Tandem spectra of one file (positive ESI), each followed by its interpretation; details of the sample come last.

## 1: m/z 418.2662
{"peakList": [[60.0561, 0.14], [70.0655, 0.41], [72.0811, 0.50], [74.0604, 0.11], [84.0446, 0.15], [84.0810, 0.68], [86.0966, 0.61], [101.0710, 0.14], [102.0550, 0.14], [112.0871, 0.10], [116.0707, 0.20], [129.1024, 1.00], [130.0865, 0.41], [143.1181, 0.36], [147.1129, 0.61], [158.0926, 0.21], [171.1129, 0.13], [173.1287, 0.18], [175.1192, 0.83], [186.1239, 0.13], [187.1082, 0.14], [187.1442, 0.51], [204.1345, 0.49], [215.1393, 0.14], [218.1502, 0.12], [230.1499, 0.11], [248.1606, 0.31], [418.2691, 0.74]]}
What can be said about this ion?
Ion formula probably C18H36N5O6+. RT 0.3 min.
Peak formulas, by exact mass: 418.2691: C18H36N5O6+ (precursor); 248.1606: C10H22N3O4+ (C8H14N2O2 lost); 230.1499: C10H20N3O3+ (C8H16N2O3 lost); 218.1502: C9H20N3O3+; 215.1393: C10H19N2O3+; 204.1345: C8H18N3O3+; 187.1442: C9H19N2O2+; 187.1082: C8H15N2O3+; 186.1239: C8H16N3O2+; 175.1192: C6H15N4O2+; 173.1287: C8H17N2O2+; 171.1129: C8H15N2O2+; 158.0926: C6H12N3O2+; 147.1129: C6H15N2O2+; 143.1181: C7H15N2O+; 130.0865: C6H12NO2+; 129.1024: C6H13N2O+; 116.0707: C5H10NO2+; 112.0871: C5H10N3+; 102.0550: C4H8NO2+; 101.0710: C4H9N2O+; 86.0966: C5H12N+; 84.0810: C5H10N+; 84.0446: C4H6NO+; 74.0604: C3H8NO+; 72.0811: C4H10N+; 70.0655: C4H8N+

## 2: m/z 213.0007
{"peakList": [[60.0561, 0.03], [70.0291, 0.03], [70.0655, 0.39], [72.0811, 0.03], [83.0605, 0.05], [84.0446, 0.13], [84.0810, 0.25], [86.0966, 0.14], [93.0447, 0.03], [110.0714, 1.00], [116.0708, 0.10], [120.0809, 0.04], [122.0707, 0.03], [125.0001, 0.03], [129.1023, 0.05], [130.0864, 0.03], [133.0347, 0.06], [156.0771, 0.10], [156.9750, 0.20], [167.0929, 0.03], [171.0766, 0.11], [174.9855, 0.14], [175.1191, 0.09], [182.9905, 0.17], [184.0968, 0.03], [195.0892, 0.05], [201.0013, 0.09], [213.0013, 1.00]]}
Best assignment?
Losses from the precursor: CH2O to 182.9905. No confident formula. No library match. RT 0.3 min.

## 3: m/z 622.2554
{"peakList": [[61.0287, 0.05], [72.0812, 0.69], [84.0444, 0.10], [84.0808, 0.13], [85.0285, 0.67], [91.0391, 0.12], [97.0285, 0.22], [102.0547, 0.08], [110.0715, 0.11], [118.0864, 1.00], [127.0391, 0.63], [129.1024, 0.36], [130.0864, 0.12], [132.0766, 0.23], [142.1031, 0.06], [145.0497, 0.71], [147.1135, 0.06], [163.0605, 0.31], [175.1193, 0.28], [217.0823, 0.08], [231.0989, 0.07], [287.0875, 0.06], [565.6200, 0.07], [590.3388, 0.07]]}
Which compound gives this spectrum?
Low-mass fragments fit 163.0605 C6H11O5+, 147.1135 C6H15N2O2+, 145.0497 C6H9O4+, 130.0864 C6H12NO2+, 129.1024 C6H13N2O+, 127.0391 C6H7O3+, 118.0864 C5H12NO2+, 110.0715 C5H8N3+, 102.0547 C4H8NO2+, 97.0285 C5H5O2+, 91.0391 C3H7O3+, 85.0285 C4H5O2+, 84.0808 C5H10N+, 84.0444 C4H6NO+, 72.0812 C4H10N+, 61.0287 C2H5O2+. No confident formula. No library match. RT 0.3 min.

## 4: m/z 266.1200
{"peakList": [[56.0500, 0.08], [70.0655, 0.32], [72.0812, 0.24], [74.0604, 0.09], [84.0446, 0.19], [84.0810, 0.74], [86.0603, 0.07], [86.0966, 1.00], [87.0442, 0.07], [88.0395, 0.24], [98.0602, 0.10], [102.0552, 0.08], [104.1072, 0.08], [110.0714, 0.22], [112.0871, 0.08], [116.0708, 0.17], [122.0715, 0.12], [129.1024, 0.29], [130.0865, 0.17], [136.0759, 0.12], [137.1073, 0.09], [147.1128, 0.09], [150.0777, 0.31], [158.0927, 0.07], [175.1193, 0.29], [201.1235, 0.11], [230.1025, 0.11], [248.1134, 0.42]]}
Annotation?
Low-mass fragments fit 150.0777 C6H8N5+, 136.0759 C8H10NO+, 130.0865 C6H12NO2+, 116.0708 C5H10NO2+, 104.1072 C5H14NO+, 102.0552 C4H8NO2+, 98.0602 C5H8NO+, 88.0395 C3H6NO2+, 87.0442 C4H7O2+, 86.0966 C5H12N+, 86.0603 C4H8NO+, 84.0810 C5H10N+, 84.0446 C4H6NO+, 74.0604 C3H8NO+, 72.0812 C4H10N+, 70.0655 C4H8N+, 56.0500 C3H6N+. No confident formula. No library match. RT 0.3 min.

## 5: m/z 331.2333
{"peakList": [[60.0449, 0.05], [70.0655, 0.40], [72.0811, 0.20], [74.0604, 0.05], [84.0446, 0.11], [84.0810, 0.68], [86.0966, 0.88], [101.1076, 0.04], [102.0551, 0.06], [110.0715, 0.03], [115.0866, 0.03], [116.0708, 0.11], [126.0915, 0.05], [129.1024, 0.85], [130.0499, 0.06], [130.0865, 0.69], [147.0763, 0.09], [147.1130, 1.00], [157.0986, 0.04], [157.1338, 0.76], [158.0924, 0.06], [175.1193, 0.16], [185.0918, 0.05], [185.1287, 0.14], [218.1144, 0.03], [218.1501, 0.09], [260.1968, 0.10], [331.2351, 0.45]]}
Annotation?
Tentatively alanylisoleucyllysine, CCC(C)C(NC(=O)C(C)N)C(=O)NC(CCCCN)C(=O)O or a related isomer (C15H30N4O4, [M+H]+). RT 0.3 min.
Peak formulas, by exact mass: 331.2351: C15H31N4O4+ (precursor); 260.1968: C12H26N3O3+ (C3H5NO lost); 218.1501: C9H20N3O3+ (C6H11NO lost); 185.1287: C9H17N2O2+ (C6H14N2O2 lost); 185.0918: C8H13N2O3+ (C7H18N2O lost); 175.1193: C6H15N4O2+ (C9H16O2 lost); 158.0924: C6H12N3O2+ (C9H19NO2 lost); 157.1338: C8H17N2O+ (C7H14N2O3 lost); 147.1130: C6H15N2O2+ (C9H16N2O2 lost); 147.0763: C5H11N2O3+ (C10H20N2O lost); 130.0865: C6H12NO2+; 130.0499: C5H8NO3+; 129.1024: C6H13N2O+; 126.0915: C7H12NO+; 116.0708: C5H10NO2+; 102.0551: C4H8NO2+; 86.0966: C5H12N+; 84.0810: C5H10N+; 84.0446: C4H6NO+; 74.0604: C3H8NO+; 72.0811: C4H10N+; 70.0655: C4H8N+; 60.0449: C2H6NO+
Candidates for C15H30N4O4 [M+H]+, with the chance of each: alanylisoleucyllysine, CCC(C)C(NC(=O)C(C)N)C(=O)NC(CCCCN)C(=O)O, p=8%; alanylleucyllysine, CC(C)CC(NC(=O)C(C)N)C(=O)NC(CCCCN)C(=O)O, p=6%; not listed, p=86%

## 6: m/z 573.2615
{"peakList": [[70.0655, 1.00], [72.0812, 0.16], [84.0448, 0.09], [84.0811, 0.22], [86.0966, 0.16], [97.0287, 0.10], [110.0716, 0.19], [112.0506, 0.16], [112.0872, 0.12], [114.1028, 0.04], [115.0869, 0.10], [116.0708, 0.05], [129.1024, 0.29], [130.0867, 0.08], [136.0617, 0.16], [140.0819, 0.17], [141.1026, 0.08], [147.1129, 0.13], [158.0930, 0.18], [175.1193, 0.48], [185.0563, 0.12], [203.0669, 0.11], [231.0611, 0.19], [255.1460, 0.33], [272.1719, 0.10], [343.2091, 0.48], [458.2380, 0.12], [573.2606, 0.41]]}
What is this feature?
Low-mass fragments fit 158.0930 C6H12N3O2+, 147.1129 C6H15N2O2+, 141.1026 C7H13N2O+, 140.0819 C6H10N3O+, 136.0617 C5H6N5+, 130.0867 C6H12NO2+, 129.1024 C6H13N2O+, 115.0869 C5H11N2O+, 112.0872 C5H10N3+, 112.0506 C4H6N3O+, 110.0716 C5H8N3+, 97.0287 C5H5O2+, 86.0966 C5H12N+, 84.0811 C5H10N+, 84.0448 C4H6NO+, 72.0812 C4H10N+, 70.0655 C4H8N+. Ranked ion formulas (unconfirmed): C21H41N4O14+ 0.12. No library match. RT 0.3 min.

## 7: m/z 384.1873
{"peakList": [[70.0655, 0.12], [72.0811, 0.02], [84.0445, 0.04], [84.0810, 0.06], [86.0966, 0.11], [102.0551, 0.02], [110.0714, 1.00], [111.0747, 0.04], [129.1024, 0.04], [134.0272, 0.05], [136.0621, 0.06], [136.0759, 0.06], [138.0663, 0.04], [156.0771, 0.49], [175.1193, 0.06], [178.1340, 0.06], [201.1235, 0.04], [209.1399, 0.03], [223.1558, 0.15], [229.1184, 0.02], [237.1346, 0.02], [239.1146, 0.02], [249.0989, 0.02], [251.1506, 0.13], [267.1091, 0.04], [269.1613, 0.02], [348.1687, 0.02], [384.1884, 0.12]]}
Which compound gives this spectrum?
Tentatively CC(C)CC(NC(=O)C(Cc1cnc[nH]1)NC(=O)C(N)CC(=O)O)C(=O)O or a related isomer (C16H25N5O6, [M+H]+). Class: Polypeptides. RT 0.3 min.
Peak formulas, by exact mass: 384.1884: C16H26N5O6+ (precursor); 251.1506: C12H19N4O2+ (C4H7NO4 lost); 223.1558: C11H19N4O+ (C5H7NO5 lost); 201.1235: C9H17N2O3+ (C7H9N3O3 lost); 178.1340: C10H16N3+; 175.1193: C6H15N4O2+; 156.0771: C6H10N3O2+; 138.0663: C6H8N3O+; 136.0759: C8H10NO+; 136.0621: C5H6N5+; 110.0714: C5H8N3+; 86.0966: C5H12N+; 84.0810: C5H10N+; 70.0655: C4H8N+

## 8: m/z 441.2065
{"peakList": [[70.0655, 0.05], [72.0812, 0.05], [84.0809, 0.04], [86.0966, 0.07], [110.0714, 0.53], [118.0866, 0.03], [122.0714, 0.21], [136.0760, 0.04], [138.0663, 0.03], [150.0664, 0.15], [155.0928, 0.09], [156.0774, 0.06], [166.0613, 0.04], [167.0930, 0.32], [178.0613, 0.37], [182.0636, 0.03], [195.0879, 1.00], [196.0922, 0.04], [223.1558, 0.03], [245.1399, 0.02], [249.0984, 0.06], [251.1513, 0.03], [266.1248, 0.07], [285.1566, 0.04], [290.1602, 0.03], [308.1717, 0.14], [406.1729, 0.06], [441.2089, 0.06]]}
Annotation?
Low-mass fragments fit 167.0930 C7H11N4O+, 156.0774 C6H10N3O2+, 155.0928 C6H11N4O+, 122.0714 C6H8N3+, 110.0714 C5H8N3+, 86.0966 C5H12N+, 72.0812 C4H10N+, 70.0655 C4H8N+. No confident formula. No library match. RT 0.3 min.

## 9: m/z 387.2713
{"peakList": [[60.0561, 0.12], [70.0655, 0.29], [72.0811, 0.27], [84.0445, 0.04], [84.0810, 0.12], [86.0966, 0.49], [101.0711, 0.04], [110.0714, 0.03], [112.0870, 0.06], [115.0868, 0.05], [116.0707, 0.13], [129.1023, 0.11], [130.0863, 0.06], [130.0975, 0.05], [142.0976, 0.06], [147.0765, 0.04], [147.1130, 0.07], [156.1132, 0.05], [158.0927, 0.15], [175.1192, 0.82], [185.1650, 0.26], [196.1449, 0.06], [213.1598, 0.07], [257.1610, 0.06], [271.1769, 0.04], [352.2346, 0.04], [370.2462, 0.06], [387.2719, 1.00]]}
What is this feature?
Tentatively isoleucylvalylarginine, CCC(C)C(N)C(=O)NC(C(=O)NC(CCCN=C(N)N)C(=O)O)C(C)C or a related isomer (C17H34N6O4, [M+H]+). Class: Polypeptides. RT 0.4 min.
Peak formulas, by exact mass: 387.2719: C17H35N6O4+ (precursor); 370.2462: C17H32N5O4+ (NH3 lost); 352.2346: C17H30N5O3+ (H2O + NH3 lost); 271.1769: C12H23N4O3+ (C5H12N2O lost); 257.1610: C11H21N4O3+ (C6H14N2O lost); 213.1598: C11H21N2O2+ (C6H14N4O2 lost); 196.1449: C10H18N3O+ (C7H17N3O3 lost); 185.1650: C10H21N2O+; 175.1192: C6H15N4O2+; 158.0927: C6H12N3O2+; 156.1132: C7H14N3O+; 147.1130: C6H15N2O2+; 147.0765: C5H11N2O3+; 142.0976: C6H12N3O+; 130.0975: C5H12N3O+; 130.0863: C6H12NO2+; 129.1023: C6H13N2O+; 116.0707: C5H10NO2+; 115.0868: C5H11N2O+; 112.0870: C5H10N3+; 101.0711: C4H9N2O+; 86.0966: C5H12N+; 84.0810: C5H10N+; 84.0445: C4H6NO+; 72.0811: C4H10N+; 70.0655: C4H8N+
Candidates for C17H34N6O4 [M+H]+, with the chance of each: isoleucylvalylarginine, CCC(C)C(N)C(=O)NC(C(=O)NC(CCCN=C(N)N)C(=O)O)C(C)C, p=19%; leucylvalylarginine, CC(C)CC(N)C(=O)NC(C(=O)NC(CCCNC(=N)N)C(=O)O)C(C)C, p=8%; valylleucylarginine, CC(C)CC(NC(=O)C(N)C(C)C)C(=O)NC(CCCN=C(N)N)C(=O)O, p=5%; VIR, CCC(C)C(NC(=O)C(N)C(C)C)C(=O)NC(CCCN=C(N)N)C(=O)O, p=5%; not listed, p=63%

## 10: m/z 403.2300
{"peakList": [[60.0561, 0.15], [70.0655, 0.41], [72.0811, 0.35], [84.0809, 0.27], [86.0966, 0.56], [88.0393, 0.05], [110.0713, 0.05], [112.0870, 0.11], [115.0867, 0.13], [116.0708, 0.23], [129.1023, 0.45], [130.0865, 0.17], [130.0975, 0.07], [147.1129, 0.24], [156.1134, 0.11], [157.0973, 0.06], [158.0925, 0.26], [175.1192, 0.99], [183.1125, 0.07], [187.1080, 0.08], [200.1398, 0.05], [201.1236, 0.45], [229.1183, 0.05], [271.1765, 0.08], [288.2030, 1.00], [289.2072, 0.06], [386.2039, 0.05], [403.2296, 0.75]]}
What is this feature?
Ion C16H31N6O6+, likely [M+H]+ of C16H30N6O6; structure open. Class: Polypeptides. RT 0.4 min.
Peak formulas, by exact mass: 403.2296: C16H31N6O6+ (precursor); 386.2039: C16H28N5O6+ (NH3 lost); 288.2030: C12H26N5O3+ (C4H5NO3 lost); 271.1765: C12H23N4O3+ (C4H8N2O3 lost); 229.1183: C10H17N2O4+ (C6H14N4O2 lost); 201.1236: C9H17N2O3+; 200.1398: C9H18N3O2+; 187.1080: C8H15N2O3+; 183.1125: C9H15N2O2+; 175.1192: C6H15N4O2+; 158.0925: C6H12N3O2+; 157.0973: C7H13N2O2+; 156.1134: C7H14N3O+; 147.1129: C6H15N2O2+; 130.0975: C5H12N3O+; 130.0865: C6H12NO2+; 129.1023: C6H13N2O+; 116.0708: C5H10NO2+; 115.0867: C5H11N2O+; 112.0870: C5H10N3+; 110.0713: C5H8N3+; 88.0393: C3H6NO2+; 86.0966: C5H12N+; 84.0809: C5H10N+; 72.0811: C4H10N+; 70.0655: C4H8N+
Candidates for C16H30N6O6 [M+H]+, with the chance of each: aspartylleucylarginine, CC(C)CC(NC(=O)C(N)CC(=O)O)C(=O)NC(CCCN=C(N)N)C(=O)O, p=30%; Asp-Ile-Arg, CCC(C)C(NC(=O)C(N)CC(=O)O)C(=O)NC(CCCN=C(N)N)C(=O)O, p=25%; not listed, p=45%

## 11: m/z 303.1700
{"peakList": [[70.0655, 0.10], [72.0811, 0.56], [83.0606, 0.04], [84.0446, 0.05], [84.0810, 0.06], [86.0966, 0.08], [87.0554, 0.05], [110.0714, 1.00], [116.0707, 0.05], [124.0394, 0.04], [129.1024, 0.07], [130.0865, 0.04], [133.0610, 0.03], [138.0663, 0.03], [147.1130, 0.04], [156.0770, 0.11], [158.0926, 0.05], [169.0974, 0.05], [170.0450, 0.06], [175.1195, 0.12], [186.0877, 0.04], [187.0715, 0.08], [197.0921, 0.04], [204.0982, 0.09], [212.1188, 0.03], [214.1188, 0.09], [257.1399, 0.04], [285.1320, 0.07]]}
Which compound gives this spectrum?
Low-mass fragments fit 129.1024 C6H13N2O+, 110.0714 C5H8N3+, 86.0966 C5H12N+, 84.0810 C5H10N+, 84.0446 C4H6NO+, 72.0811 C4H10N+, 70.0655 C4H8N+. No confident formula. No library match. RT 0.4 min.

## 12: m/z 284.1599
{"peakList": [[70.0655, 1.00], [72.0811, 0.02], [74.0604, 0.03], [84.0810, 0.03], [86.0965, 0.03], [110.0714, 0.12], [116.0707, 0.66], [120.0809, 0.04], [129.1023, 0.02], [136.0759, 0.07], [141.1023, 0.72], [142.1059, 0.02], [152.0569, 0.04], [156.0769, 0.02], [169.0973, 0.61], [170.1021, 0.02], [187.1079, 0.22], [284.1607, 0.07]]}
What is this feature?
Tentatively Pro-Ala-Pro, CC(NC(=O)C1CCCN1)C(=O)N1CCCC1C(=O)O or a related isomer (C13H21N3O4, [M+H]+). Class: Polypeptides. RT 0.4 min.
Peak formulas, by exact mass: 284.1607: C13H22N3O4+ (precursor); 187.1079: C8H15N2O3+ (C5H7NO lost); 169.0973: C8H13N2O2+ (C5H9NO2 lost); 141.1023: C7H13N2O+ (C6H9NO3 lost); 136.0759: C8H10NO+ (C5H12N2O3 lost); 116.0707: C5H10NO2+ (C8H12N2O2 lost); 110.0714: C5H8N3+ (C8H14O4 lost); 70.0655: C4H8N+
Candidates for C13H21N3O4 [M+H]+, with the chance of each: Pro-Ala-Pro, CC(NC(=O)C1CCCN1)C(=O)N1CCCC1C(=O)O, p=66%; not listed, p=34%

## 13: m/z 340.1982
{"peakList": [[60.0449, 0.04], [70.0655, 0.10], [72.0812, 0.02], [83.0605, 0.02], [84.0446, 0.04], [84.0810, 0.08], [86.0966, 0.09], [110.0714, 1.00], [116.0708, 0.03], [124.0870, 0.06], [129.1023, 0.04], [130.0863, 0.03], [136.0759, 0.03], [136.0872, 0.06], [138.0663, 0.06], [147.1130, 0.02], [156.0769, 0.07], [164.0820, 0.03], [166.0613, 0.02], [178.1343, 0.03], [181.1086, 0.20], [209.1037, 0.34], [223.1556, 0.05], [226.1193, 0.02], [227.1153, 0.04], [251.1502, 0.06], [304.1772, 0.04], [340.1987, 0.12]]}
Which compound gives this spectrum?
Ion C15H26N5O4+, likely [M+H]+ of C15H25N5O4; structure open. Class: Polypeptides. RT 0.4 min.
Peak formulas, by exact mass: 340.1987: C15H26N5O4+ (precursor); 251.1502: C12H19N4O2+ (C3H7NO2 lost); 223.1556: C11H19N4O+ (C4H7NO3 lost); 209.1037: C9H13N4O2+ (C6H13NO2 lost); 181.1086: C8H13N4O+ (C7H13NO3 lost); 156.0769: C6H10N3O2+ (C9H16N2O2 lost); 138.0663: C6H8N3O+; 136.0872: C7H10N3+; 129.1023: C6H13N2O+; 124.0870: C6H10N3+; 110.0714: C5H8N3+; 86.0966: C5H12N+; 84.0810: C5H10N+; 84.0446: C4H6NO+; 70.0655: C4H8N+; 60.0449: C2H6NO+
Candidates for C15H25N5O4 [M+H]+, with the chance of each: CCC(C)C(NC(=O)C(Cc1cnc[nH]1)NC(=O)C(C)N)C(=O)O, p=9%; CC(C)CC(NC(=O)C(Cc1cnc[nH]1)NC(=O)C(C)N)C(=O)O, p=4%; not listed, p=87%

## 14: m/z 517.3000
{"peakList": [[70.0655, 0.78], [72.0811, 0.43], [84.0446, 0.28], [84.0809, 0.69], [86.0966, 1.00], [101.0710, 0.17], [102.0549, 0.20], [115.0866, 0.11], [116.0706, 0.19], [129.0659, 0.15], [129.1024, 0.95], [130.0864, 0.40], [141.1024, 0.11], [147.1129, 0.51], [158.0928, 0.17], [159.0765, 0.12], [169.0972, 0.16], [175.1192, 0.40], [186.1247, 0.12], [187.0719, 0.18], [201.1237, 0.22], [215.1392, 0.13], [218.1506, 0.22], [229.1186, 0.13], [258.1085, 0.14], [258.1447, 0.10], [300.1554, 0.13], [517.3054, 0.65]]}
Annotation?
Low-mass fragments fit 169.0972 C8H13N2O2+, 159.0765 C6H11N2O3+, 158.0928 C6H12N3O2+, 147.1129 C6H15N2O2+, 141.1024 C7H13N2O+, 130.0864 C6H12NO2+, 129.1024 C6H13N2O+, 129.0659 C5H9N2O2+, 116.0706 C5H10NO2+, 115.0866 C5H11N2O+, 102.0549 C4H8NO2+, 101.0710 C4H9N2O+, 86.0966 C5H12N+, 84.0809 C5H10N+, 84.0446 C4H6NO+, 72.0811 C4H10N+, 70.0655 C4H8N+. No confident formula. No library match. RT 0.4 min.

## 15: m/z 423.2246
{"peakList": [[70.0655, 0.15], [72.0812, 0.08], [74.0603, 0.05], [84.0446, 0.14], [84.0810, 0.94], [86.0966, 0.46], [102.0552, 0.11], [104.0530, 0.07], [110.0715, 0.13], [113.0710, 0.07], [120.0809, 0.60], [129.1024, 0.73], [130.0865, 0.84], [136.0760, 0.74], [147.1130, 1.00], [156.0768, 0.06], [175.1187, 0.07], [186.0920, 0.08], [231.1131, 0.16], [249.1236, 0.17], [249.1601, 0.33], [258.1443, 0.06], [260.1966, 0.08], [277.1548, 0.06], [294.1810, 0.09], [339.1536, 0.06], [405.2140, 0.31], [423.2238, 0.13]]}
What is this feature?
Likely glutamylphenylalanyllysine, NCCCCC(NC(=O)C(Cc1ccccc1)NC(=O)C(N)CCC(=O)O)C(=O)O or a close isomer (C20H30N4O6, [M+H]+). Class: Polypeptides. RT 0.4 min.
Peak formulas, by exact mass: 423.2238: C20H31N4O6+ (precursor); 405.2140: C20H29N4O5+ (H2O lost); 294.1810: C15H24N3O3+ (C5H7NO3 lost); 277.1548: C15H21N2O3+ (C5H10N2O3 lost); 260.1966: C12H26N3O3+ (C8H5NO3 lost); 258.1443: C11H20N3O4+ (C9H11NO2 lost); 249.1601: C14H21N2O2+ (C6H10N2O4 lost); 249.1236: C13H17N2O3+ (C7H14N2O3 lost); 231.1131: C13H15N2O2+ (C7H16N2O4 lost); 186.0920: C12H12NO+; 175.1187: C6H15N4O2+; 156.0768: C6H10N3O2+; 147.1130: C6H15N2O2+; 136.0760: C8H10NO+; 130.0865: C6H12NO2+; 129.1024: C6H13N2O+; 120.0809: C8H10N+; 113.0710: C5H9N2O+; 110.0715: C5H8N3+; 102.0552: C4H8NO2+; 86.0966: C5H12N+; 84.0810: C5H10N+; 84.0446: C4H6NO+; 74.0603: C3H8NO+; 72.0812: C4H10N+; 70.0655: C4H8N+
Candidates for C20H30N4O6 [M+H]+, with the chance of each: glutamylphenylalanyllysine, NCCCCC(NC(=O)C(Cc1ccccc1)NC(=O)C(N)CCC(=O)O)C(=O)O, p=71%; not listed, p=29%

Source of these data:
Source: Mus musculus
Mass spectrometer: Q Exactive
Sample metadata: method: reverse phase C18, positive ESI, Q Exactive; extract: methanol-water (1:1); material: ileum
Study: ABX 3D Mouse Plates 1-16
Accession: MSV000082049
